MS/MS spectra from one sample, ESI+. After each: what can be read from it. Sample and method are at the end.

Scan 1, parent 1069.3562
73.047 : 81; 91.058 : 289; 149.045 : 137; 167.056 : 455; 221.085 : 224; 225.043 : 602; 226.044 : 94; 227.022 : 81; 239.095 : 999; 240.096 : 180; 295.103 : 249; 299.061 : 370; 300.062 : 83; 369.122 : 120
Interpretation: Reads as siloxane background ion. Observed at 6.8 min.

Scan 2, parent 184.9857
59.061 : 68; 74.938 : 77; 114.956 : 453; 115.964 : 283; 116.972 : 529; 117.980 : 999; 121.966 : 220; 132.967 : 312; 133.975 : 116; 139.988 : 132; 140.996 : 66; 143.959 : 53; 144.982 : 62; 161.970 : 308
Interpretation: Reads as inorganic or metal-containing ion. Observed at 6.8 min.

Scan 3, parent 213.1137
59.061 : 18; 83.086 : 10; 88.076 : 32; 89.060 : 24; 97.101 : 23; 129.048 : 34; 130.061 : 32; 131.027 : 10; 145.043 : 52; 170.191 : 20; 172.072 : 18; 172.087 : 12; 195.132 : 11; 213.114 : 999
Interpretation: Tentative composition C12H13N4+. Another ion of the same compound would help confirm this. Observed at 6.7 min.

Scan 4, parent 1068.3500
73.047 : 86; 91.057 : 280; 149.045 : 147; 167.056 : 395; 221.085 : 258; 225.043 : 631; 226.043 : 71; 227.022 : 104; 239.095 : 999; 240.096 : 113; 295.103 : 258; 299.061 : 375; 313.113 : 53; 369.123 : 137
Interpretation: Reads as siloxane background ion. Observed at 6.4 min.

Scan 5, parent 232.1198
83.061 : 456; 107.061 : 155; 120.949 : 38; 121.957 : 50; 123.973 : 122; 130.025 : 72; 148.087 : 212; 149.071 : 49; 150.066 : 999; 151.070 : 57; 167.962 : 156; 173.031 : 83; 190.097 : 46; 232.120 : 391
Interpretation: Likely formula C11H13N5O ([M+H]+, ion C11H14N5O+). Observed at 6.0 min.
Assigned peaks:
- m/z 232.120 C11H14N5O+ precursor
- m/z 190.097 C10H12N3O+ (loss of CH2N2)
- m/z 150.066 C7H8N3O+ (loss of C4H6N2)
- m/z 149.071 C8H9N2O+ (loss of C3H5N3)
- m/z 148.087 C8H10N3+ (loss of C3H4N2O)
- m/z 107.061 C6H7N2+
- m/z 83.061 C4H7N2+

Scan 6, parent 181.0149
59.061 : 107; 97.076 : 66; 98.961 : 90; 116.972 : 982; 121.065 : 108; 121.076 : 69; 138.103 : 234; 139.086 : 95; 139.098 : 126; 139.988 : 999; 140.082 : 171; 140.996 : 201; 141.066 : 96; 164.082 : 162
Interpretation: Reads as nickel adduct ion (NiC6H9N3+). Observed at 6.9 min.

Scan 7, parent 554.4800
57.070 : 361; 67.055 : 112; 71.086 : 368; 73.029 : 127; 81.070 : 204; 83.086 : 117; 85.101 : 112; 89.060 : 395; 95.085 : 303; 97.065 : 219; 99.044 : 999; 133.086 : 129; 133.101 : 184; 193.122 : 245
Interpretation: Fragments with one fitting formula: 133.101 C10H13+, 99.044 C5H7O2+, 97.065 C6H9O+, 95.085 C7H11+, 89.060 C4H9O2+, 85.101 C6H13+, 83.086 C6H11+, 81.070 C6H9+, 73.029 C3H5O2+, 71.086 C5H11+, 67.055 C5H7+, 57.070 C4H9+. Observed at 6.2 min.

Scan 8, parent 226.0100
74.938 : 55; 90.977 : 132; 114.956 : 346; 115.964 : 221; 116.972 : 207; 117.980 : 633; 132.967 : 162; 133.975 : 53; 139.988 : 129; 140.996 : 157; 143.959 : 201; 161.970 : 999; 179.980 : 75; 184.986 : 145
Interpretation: Reads as inorganic or metal-containing ion. Observed at 6.5 min.

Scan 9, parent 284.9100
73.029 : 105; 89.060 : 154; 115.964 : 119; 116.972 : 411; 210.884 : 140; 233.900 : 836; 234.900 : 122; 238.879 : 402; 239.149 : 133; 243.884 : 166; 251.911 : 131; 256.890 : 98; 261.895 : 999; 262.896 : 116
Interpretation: Reads as inorganic or metal-containing ion. Observed at 6.3 min.

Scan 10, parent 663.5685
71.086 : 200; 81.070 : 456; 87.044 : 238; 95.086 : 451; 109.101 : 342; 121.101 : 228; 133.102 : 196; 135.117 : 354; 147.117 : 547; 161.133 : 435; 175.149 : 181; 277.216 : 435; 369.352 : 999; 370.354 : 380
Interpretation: Tentatively CCCc1oc(CCCCCCCCC(=O)OC2CCC3(C)C(=CCC4C3CCC3(C)C(C(C)CCCC(C)C)CCC43)C2)c(C)c1C or a related isomer (C45H74O3, [M+H]+). Class: Steroids and steroid derivatives. Observed at 6.0 min.
Assigned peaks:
- m/z 369.352 C27H45+
- m/z 277.216 C18H29O2+
- m/z 175.149 C13H19+
- m/z 161.133 C12H17+
- m/z 147.117 C11H15+
- m/z 135.117 C10H15+
- m/z 133.102 C10H13+
- m/z 121.101 C9H13+
- m/z 109.101 C8H13+
- m/z 95.086 C7H11+
- m/z 87.044 C4H7O2+
- m/z 81.070 C6H9+
- m/z 71.086 C5H11+

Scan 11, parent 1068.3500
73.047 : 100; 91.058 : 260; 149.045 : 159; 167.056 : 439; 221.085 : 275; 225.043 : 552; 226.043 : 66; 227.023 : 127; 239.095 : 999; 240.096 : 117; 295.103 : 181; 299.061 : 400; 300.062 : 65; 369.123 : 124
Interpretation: Reads as siloxane background ion. Observed at 7.0 min.

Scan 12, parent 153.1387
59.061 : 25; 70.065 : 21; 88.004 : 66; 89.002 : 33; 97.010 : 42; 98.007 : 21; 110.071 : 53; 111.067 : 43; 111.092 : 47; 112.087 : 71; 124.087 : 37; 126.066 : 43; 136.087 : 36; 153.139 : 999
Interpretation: Tentative composition C9H17N2+. A better scan would help confirm this. Observed at 6.9 min.

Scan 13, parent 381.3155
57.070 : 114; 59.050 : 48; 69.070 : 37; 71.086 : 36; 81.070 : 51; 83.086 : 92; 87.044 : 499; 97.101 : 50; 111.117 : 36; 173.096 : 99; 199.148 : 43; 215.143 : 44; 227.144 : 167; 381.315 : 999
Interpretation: Tentative composition C27H41O+. A better scan would help confirm this. Observed at 6.2 min.
Structure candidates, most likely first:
- 18% CC(C)CCCC(C)C1CCC2=C3C=CC4CC(=O)CCC4(C)C3=CCC21C as [M+H]+
- 3% CC(C)CCCC(C)C1CCC2C3=C(CCC21C)C1(C)CCC(O)CC1=CC3=O as [M+H-H2O]+
- 79% something else
Assigned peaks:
- m/z 381.315 C27H41O+ precursor
- m/z 227.144 C16H19O+
- m/z 215.143 C15H19O+
- m/z 199.148 C15H19+
- m/z 173.096 C12H13O+
- m/z 111.117 C8H15+
- m/z 97.101 C7H13+
- m/z 83.086 C6H11+
- m/z 81.070 C6H9+
- m/z 71.086 C5H11+
- m/z 69.070 C5H9+
- m/z 59.050 C3H7O+
- m/z 57.070 C4H9+

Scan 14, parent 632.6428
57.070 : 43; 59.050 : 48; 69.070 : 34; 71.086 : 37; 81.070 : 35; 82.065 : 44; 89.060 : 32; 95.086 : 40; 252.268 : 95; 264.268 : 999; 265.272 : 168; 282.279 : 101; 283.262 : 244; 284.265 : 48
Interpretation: Candidate ion formulas, none certain: C41H82N3O+, score 0.09. Observed at 6.0 min.

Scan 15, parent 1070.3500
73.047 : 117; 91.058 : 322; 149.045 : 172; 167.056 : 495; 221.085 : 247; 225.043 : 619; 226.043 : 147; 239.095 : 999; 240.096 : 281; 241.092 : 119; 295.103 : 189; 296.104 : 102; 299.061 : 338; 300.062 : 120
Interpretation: Reads as siloxane background ion. Observed at 6.4 min.

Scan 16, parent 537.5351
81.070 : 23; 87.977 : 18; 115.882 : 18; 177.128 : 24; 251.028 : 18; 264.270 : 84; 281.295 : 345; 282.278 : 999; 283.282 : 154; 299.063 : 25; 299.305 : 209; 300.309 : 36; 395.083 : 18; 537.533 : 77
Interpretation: Tentatively N-[2-(hexadecanoylamino)ethyl]hexadecanamide, CCCCCCCCCCCCCCCC(=O)NCCNC(=O)CCCCCCCCCCCCCCC or a related isomer (C34H68N2O2, [M+H]+). Class: Fatty Acyls. Observed at 6.9 min.
Structure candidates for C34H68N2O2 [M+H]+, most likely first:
- 67% N-[2-(hexadecanoylamino)ethyl]hexadecanamide, CCCCCCCCCCCCCCCC(=O)NCCNC(=O)CCCCCCCCCCCCCCC
- 33% something else
Assigned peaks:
- m/z 537.533 C34H69N2O2+ precursor
- m/z 299.305 C18H39N2O+
- m/z 282.278 C18H36NO+
- m/z 281.295 C18H37N2+
- m/z 264.270 C18H34N+

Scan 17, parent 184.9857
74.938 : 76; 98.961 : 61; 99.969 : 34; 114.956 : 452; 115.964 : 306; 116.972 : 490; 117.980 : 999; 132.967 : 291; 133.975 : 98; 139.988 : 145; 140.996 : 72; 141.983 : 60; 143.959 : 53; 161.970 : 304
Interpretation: Reads as inorganic or metal-containing ion. Observed at 6.2 min.

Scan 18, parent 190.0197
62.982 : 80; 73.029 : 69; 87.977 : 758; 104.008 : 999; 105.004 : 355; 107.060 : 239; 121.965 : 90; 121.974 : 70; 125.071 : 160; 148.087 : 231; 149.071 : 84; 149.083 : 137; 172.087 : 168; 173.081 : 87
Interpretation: No annotation. Observed at 6.8 min.

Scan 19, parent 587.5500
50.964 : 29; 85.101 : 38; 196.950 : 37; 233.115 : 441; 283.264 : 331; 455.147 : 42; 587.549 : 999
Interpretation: Reads as inorganic or metal-containing ion. A better scan would help confirm this. Observed at 6.9 min.

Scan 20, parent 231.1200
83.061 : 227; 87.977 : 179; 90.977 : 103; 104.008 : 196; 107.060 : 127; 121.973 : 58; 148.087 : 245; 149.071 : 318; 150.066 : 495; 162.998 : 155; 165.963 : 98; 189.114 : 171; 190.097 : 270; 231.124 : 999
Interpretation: Fragments with one fitting formula: 148.087 C8H10N3+, 107.060 C6H7N2+, 83.061 C4H7N2+. Observed at 6.9 min.

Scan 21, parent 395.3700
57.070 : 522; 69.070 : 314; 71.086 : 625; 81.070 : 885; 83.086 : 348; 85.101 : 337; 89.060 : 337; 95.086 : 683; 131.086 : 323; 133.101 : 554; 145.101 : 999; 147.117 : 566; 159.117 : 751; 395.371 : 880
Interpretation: Fragments with one fitting formula: 159.117 C12H15+, 147.117 C11H15+, 145.101 C11H13+, 133.101 C10H13+, 131.086 C10H11+, 95.086 C7H11+, 89.060 C4H9O2+, 85.101 C6H13+, 83.086 C6H11+, 81.070 C6H9+, 71.086 C5H11+, 69.070 C5H9+, 57.070 C4H9+. Observed at 6.2 min.

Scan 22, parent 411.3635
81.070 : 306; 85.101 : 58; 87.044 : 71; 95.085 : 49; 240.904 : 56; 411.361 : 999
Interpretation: The ion is C29H47O+. A better scan would help confirm this. Observed at 6.5 min.
Structure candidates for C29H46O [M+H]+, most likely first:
- 25% Stigmasta-4,6-dien-3-one, CCC(CCC(C)C1CCC2C3C=CC4=CC(=O)CCC4(C)C3CCC12C)C(C)C
- 7% Stigmasta-3,5-dien-7-one, CCC(CCC(C)C1CCC2C3C(=O)C=C4C=CCCC4(C)C3CCC12C)C(C)C
- 3% 2,4-Methylene cholesterol, C=C1CC2(C)C(=CCC3C2CCC2(C)C(C(C)CCCC(C)C)CCC32)C(=C)C1O
- 65% something else
Assigned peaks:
- m/z 411.361 C29H47O+ precursor
- m/z 95.085 C7H11+
- m/z 85.101 C6H13+
- m/z 81.070 C6H9+

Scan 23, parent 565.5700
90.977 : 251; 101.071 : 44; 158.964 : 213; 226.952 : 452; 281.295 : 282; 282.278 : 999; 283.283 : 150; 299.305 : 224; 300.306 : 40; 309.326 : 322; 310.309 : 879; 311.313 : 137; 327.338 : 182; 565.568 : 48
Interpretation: The ion is C36H73N2O2+. A better scan would help confirm this. Observed at 6.9 min.

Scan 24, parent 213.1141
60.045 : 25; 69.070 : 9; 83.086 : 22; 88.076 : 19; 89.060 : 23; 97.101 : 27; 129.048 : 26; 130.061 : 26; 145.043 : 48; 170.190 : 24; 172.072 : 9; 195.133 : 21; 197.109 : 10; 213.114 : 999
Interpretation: Fragments with one fitting formula: 97.101 C7H13+, 89.060 C4H9O2+, 83.086 C6H11+, 69.070 C5H9+. Observed at 6.9 min.

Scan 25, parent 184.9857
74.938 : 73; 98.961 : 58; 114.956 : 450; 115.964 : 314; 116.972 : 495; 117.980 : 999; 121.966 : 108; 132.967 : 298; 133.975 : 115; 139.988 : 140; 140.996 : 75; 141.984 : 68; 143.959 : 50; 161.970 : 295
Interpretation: Reads as inorganic or metal-containing ion. Observed at 6.6 min.

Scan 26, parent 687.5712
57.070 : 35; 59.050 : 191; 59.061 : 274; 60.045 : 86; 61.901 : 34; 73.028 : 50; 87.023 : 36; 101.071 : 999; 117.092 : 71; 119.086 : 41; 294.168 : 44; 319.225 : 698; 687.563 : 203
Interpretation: Fragments with one fitting formula: 117.092 C6H13O2+, 101.071 C4H9N2O+, 73.028 C3H5O2+, 60.045 C2H6NO+, 59.061 C2H7N2+, 59.050 C3H7O+. Observed at 6.6 min.

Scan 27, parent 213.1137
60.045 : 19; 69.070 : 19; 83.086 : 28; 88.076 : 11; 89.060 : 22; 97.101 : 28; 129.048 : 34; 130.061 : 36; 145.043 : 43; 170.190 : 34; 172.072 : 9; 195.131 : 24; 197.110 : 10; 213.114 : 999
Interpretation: Tentative composition C12H13N4+. Another ion of the same compound would help confirm this. Observed at 7.0 min.

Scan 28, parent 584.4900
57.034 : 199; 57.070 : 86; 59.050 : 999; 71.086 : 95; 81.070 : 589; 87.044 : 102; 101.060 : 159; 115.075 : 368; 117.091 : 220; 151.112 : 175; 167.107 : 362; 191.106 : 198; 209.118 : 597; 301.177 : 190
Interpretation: Candidate ion formulas, none certain: C34H66NO6+, score 0.82. The first would be C34H62O6 as [M+NH4]+. Assuming C34H66NO6+: fragment formulas: 209.118 C12H17O3+, 191.106 C12H15O2+, 167.107 C10H15O2+, 151.112 C10H15O+, 117.091 C6H13O2+, 115.075 C6H11O2+, 101.060 C5H9O2+, 87.044 C4H7O2+, 81.070 C6H9+, 71.086 C5H11+, 59.050 C3H7O+, 57.070 C4H9+, 57.034 C3H5O+. Observed at 6.3 min.

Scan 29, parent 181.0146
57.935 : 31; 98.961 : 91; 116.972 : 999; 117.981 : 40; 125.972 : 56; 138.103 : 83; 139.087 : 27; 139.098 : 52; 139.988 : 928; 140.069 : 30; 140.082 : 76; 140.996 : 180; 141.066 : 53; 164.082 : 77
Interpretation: Reads as nickel adduct ion (NiC6H9N3+). Observed at 6.5 min.

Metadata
Species: Homo sapiens
Acquired on: Q Exactive
Study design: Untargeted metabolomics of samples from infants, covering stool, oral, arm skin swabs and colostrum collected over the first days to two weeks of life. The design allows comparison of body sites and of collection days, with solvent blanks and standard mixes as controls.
Time: day 7
Material: feces
Method: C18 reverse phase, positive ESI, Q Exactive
Extract: ethanol-water (9:1)
Repository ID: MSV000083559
